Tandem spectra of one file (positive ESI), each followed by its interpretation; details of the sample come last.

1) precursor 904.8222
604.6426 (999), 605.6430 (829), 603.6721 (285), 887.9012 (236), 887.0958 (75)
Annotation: Ion formula C57H108NO6+; adduct and structure open. What was isolated is the M+2 isotope of that ion. Eluted at 71.2 min.

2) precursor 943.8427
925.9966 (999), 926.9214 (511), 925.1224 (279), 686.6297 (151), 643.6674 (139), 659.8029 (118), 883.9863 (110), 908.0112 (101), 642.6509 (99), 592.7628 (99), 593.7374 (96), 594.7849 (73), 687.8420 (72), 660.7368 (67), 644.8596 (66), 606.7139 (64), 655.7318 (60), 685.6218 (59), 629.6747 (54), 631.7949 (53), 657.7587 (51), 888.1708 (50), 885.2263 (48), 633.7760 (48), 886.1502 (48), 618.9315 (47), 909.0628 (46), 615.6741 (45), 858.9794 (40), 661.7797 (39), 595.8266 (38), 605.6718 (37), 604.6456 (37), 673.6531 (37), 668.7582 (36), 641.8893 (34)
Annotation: Tentative composition C59H111N2O6+. This ion alone may not settle the call. Much of the strong signal is not assigned to this ion. Eluted at 71.3 min.

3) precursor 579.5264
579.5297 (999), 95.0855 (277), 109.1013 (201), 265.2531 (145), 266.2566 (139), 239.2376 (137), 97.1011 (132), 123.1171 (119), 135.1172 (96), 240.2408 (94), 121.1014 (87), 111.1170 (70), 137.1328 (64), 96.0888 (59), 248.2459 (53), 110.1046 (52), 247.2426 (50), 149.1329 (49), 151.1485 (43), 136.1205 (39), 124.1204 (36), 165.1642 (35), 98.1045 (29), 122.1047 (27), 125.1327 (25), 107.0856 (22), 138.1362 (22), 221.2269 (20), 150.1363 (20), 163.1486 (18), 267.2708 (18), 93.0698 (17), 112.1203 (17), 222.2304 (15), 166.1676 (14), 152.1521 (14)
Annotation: Fragments with one fitting formula: 165.1642 C12H21+, 163.1486 C12H19+, 151.1485 C11H19+, 149.1329 C11H17+, 137.1328 C10H17+, 135.1172 C10H15+, 125.1327 C9H17+, 123.1171 C9H15+, 121.1014 C9H13+, 111.1170 C8H15+, 109.1013 C8H13+, 107.0856 C8H11+, 97.1011 C7H13+, 95.0855 C7H11+, 93.0698 C7H9+. No confident formula. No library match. Eluted at 71.3 min.

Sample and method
Sample origin: Homo sapiens
Acquired on: LTQ Orbitrap Velos
Sample metadata: treatment: icMERS-CoV infection; method: lipidomics, positive mode; material: Calu-3 2B4 cells; time: 18 hours
Data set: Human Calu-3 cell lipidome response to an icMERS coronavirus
